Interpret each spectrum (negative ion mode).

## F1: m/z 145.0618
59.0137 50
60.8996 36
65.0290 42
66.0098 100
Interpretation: Ion C5H9N2O3-, likely [M-H]- of C5H10N2O3; structure open. It comes off at 221 s. Collision energy 30.

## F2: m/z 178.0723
59.0141 100 C2H3O2- (loss of C4H9NO3)
107.9020 30
160.0613 30 C6H10NO4- (loss of H2O)
178.0719 72 precursor
Interpretation: Ion C6H12NO5-, likely [M-H]- of C6H13NO5; structure open. Estimated probability 0.89. It comes off at 219 s. Collision energy 30.

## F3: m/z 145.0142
59.0140 49 C2H3O2- (loss of C3H2O3)
66.0097 100
69.0760 19
71.0140 99 C3H3O2- (loss of C2H2O3)
73.0295 18 C3H5O2- (loss of C2O3)
87.0088 54 C3H3O3- (loss of C2H2O2)
115.0035 61 C4H3O4- (loss of CH2O)
118.0162 31
118.0288 24
129.8700 28
Interpretation: Ion formula C5H5O5-; adduct and structure open. Estimated probability 1.00. The spectrum may be mixed. It comes off at 218 s. Collision energy 40.

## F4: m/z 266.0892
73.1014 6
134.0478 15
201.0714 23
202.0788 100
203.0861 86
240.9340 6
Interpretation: Tentative composition C10H12N5O4-. Some main peaks are unassigned, so the spectrum may be mixed. It comes off at 228 s. Collision energy 50.

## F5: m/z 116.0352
50.9496 46
72.0455 78 C3H6NO- (loss of CO2)
98.0250 100 C4H4NO2- (loss of H2O)
116.0354 73 precursor
Interpretation: [M-H]- of C4H7NO3; best candidate, uncertain: Succinamic acid, NC(=O)CCC(=O)O. Estimated probability 0.53. The spectrum may be mixed. It comes off at 220 s. Collision energy 40.
Structure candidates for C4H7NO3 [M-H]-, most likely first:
  Succinamic acid, NC(=O)CCC(=O)O (0.53)
  2-Amino-3-oxobutanoic acid, CC(=O)C(N)C(=O)O (0.11)
  other (0.36)

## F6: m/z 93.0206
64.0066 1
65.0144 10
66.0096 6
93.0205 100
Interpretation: Ion C3HN4-, likely [M-H]- of C3H2N4; structure open. It comes off at 228 s. Collision energy 40.

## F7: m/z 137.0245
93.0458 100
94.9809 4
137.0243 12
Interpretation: Tentative composition C7H5O3-. Some main peaks are unassigned, so the spectrum may be mixed. The spectrum may be mixed. It comes off at 220 s. Collision energy 20.

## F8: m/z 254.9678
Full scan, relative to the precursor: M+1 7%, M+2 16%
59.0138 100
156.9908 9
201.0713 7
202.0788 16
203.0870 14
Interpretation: Reads as salt cluster ion (C4H9O8PK-). Estimated probability 0.96. It comes off at 227 s. Collision energy 40.

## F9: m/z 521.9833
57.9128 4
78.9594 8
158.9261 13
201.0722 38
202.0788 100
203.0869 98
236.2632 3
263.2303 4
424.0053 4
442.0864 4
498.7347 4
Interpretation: Ion formula C10H15N5O14P3-; adduct and structure open. It comes off at 217 s. Collision energy 40.

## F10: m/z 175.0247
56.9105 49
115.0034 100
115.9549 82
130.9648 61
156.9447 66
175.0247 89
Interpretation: Ion formula C6H7O6-; adduct and structure open. The spectrum may be mixed. It comes off at 216 s. Collision energy 30.

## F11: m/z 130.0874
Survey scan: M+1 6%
52.0106 1
88.0407 1 C3H6NO2- (loss of C3H6)
130.0874 100 precursor
Interpretation: Ion formula C6H12NO2-; adduct and structure open. A better scan would help confirm this. Estimated probability 0.91. It comes off at 218 s. Collision energy 20.

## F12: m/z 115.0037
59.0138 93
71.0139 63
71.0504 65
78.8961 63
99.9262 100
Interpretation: Ion C4H3O4-, likely [M-H]- of C4H4O4; structure open. The spectrum may be mixed. It comes off at 217 s. Collision energy 10.

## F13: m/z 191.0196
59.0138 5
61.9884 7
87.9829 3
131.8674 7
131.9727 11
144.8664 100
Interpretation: Ion formula C6H7O7-; adduct and structure open. A better scan would help confirm this. Some main peaks are unassigned, so the spectrum may be mixed. The spectrum may be mixed. It comes off at 217 s. Collision energy 30.

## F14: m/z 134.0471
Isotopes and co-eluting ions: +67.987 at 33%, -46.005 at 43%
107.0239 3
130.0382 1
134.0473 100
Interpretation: Ion formula C5H4N5-; adduct and structure open. A better scan would help confirm this. Estimated probability 0.97. It comes off at 222 s. Collision energy 10.

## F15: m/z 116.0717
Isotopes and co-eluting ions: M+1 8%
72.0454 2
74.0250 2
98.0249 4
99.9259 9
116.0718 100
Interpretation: Ion C5H10NO2-, likely [M-H]- of C5H11NO2; structure open. It comes off at 218 s. Collision energy 30.

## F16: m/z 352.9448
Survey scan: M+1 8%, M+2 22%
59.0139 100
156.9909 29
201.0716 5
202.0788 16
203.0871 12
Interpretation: Reads as salt cluster ion (C6H12O10PK2-). Estimated probability 0.93. It comes off at 227 s. Collision energy 40.

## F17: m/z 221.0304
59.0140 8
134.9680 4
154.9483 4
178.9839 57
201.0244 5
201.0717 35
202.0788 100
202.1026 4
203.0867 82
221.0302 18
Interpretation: Ion formula C7H9O8-; adduct and structure open. This ion alone may not settle the call. Some main peaks are unassigned, so the spectrum may be mixed. It comes off at 221 s. Collision energy 50.

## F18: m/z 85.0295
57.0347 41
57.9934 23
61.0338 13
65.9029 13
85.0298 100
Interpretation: Ion C4H5O2-, likely [M-H]- of C4H6O2; structure open. The spectrum may be mixed. It comes off at 221 s. Collision energy 10.

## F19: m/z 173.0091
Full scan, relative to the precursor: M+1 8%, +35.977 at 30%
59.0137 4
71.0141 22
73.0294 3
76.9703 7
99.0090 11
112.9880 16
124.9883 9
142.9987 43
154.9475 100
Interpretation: Ion formula C6H5O6-; adduct and structure open. It comes off at 219 s. Collision energy 40.

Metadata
Acquired on: Thermo Orbitrap Exploris 120
Run type: pooled QC
Run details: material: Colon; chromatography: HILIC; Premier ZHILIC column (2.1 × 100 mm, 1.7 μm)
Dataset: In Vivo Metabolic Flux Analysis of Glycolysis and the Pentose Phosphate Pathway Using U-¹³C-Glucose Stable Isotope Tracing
